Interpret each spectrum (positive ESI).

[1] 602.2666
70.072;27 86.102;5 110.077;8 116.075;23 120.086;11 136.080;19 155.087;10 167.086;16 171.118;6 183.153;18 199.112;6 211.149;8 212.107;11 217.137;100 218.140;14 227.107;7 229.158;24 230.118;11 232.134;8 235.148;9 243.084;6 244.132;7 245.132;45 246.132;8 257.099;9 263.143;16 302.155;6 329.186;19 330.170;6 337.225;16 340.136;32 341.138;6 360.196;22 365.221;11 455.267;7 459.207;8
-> Likely formula C29H39N5O7S ([M+H]+, ion C29H40N5O7S+). This scan alone may not settle the call. tR 229 s.
Candidates for C29H39N5O7S [M+H]+, with the chance of each: CSCCC(NC(=O)C1CCC(=O)N1)C(=O)N1CCCC1C(=O)NC(Cc1ccccc1)C(=O)N1CCCC1C(=O)O (in silico): 0.12 | none of these: 0.88
Fragment ions: m/z 257.099 C16H17OS+ | m/z 243.084 C15H15OS+ | m/z 232.134 C14H18NO2+ | m/z 230.118 C14H16NO2+ | m/z 217.137 C10H21N2OS+ | m/z 211.149 C16H19+ | m/z 199.112 C14H15O+ | m/z 171.118 C13H15+ | m/z 155.087 C12H11+ | m/z 136.080 C5H14NOS+ | m/z 120.086 C5H14NS+

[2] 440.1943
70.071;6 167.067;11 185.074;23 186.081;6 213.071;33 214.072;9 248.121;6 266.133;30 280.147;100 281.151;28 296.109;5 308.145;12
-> Likely formula C22H25N5O5 ([M+H]+, ion C22H26N5O5+). This scan alone may not settle the call. tR 277 s.
Candidates for C22H25N5O5 [M+H]+, with the chance of each: CC(C)CC(NC(=O)c1cc2c(cn1)[nH]c1ccccc12)C(=O)NC(CC(N)=O)C(=O)O (in silico): 0.13 | none of these: 0.87
Fragment ions: m/z 280.147 C17H18N3O+ | m/z 213.071 C17H9+ | m/z 167.067 C4H11N2O5+

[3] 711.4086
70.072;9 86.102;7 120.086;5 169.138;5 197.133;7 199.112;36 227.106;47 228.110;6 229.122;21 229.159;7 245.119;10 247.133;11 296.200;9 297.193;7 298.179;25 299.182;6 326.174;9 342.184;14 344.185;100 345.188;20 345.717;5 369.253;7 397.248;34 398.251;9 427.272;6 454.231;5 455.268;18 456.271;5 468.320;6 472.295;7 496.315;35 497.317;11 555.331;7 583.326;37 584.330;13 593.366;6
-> Ranked ion formulas (unconfirmed): C41H59O10+, score 0.09. tR 237 s.

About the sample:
Sample origin: Staphylococcus aureus
MS platform: maXis
Preparation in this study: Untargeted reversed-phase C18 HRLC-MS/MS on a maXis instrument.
Medium: RPMI
Method: RP-C18 untargeted LC-MS/MS, maXis
Title: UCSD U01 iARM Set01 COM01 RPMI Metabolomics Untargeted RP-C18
Tags: UCSD U01
